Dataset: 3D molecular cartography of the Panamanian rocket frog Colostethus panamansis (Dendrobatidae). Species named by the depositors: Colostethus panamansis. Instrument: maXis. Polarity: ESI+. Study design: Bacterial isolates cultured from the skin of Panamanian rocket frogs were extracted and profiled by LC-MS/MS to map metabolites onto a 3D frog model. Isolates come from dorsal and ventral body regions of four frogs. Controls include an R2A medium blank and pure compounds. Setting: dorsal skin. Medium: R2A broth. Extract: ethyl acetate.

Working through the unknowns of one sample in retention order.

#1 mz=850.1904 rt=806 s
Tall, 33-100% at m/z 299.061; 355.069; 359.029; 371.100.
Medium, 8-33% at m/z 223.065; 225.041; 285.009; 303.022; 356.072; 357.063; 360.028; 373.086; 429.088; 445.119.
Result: Reads as siloxane background ion.

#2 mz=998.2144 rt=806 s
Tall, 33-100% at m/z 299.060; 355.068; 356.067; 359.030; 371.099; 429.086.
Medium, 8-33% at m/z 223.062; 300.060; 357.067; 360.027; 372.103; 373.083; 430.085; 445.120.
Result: Reads as siloxane background ion.

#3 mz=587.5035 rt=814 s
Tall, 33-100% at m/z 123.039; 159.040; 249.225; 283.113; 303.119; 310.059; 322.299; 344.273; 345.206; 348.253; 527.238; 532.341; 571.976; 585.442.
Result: Tentative composition C38H67O4+. A better scan would help confirm this.

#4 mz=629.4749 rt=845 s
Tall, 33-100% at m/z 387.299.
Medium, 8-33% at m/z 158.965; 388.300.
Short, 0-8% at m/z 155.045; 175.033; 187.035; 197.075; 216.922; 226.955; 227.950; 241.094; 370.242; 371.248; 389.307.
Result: Tentative composition C37H66NaO6+. This spectrum alone may not be enough to confirm it.

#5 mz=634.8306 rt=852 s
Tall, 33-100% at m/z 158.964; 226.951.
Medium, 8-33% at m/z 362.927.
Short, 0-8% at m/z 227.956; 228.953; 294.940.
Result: Reads as inorganic or metal-containing ion.

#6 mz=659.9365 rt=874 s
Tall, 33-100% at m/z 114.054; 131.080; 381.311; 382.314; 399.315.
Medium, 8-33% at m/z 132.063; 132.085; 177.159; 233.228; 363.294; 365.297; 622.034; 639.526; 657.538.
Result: Small ions: 131.080 C5H11N2O2+. No confident formula. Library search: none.

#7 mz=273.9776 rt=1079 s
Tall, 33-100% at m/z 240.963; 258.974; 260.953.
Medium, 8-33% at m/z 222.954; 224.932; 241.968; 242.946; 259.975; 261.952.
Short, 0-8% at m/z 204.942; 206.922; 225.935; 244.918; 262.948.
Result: Reads as inorganic or metal-containing ion.

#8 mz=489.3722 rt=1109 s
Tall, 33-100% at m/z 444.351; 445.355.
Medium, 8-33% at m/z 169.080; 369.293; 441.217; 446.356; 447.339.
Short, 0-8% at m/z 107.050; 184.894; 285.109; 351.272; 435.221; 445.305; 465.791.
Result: Precursor loses CH3NO to 444.351. Tentative formulas, best first: C26H53N2O4S+ (68% of fragment height). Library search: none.

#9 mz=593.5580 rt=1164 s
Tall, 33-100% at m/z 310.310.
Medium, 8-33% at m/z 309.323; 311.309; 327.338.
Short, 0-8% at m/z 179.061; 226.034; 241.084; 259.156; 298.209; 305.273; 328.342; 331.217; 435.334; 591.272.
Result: Tentative formulas, best first: C37H73N2O3+ (75% of fragment height). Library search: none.

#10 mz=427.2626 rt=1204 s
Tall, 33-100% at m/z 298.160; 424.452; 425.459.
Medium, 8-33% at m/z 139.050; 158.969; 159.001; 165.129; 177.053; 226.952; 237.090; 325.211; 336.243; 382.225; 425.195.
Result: No confident formula. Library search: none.

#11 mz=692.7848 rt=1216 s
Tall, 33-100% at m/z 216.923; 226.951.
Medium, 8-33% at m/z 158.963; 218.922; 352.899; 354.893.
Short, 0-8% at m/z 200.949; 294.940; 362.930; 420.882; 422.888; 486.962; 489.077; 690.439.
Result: Reads as inorganic or metal-containing ion.

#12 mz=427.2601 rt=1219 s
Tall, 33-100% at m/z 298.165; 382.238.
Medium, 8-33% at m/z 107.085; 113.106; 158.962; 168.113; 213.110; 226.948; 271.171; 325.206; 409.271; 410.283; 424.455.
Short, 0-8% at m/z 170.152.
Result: Precursor loses CH3NO to 382.238. Small ions: 113.106 C6H13N2+. Tentative formulas, best first: C25H35N2O4+ (73% of fragment height). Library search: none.
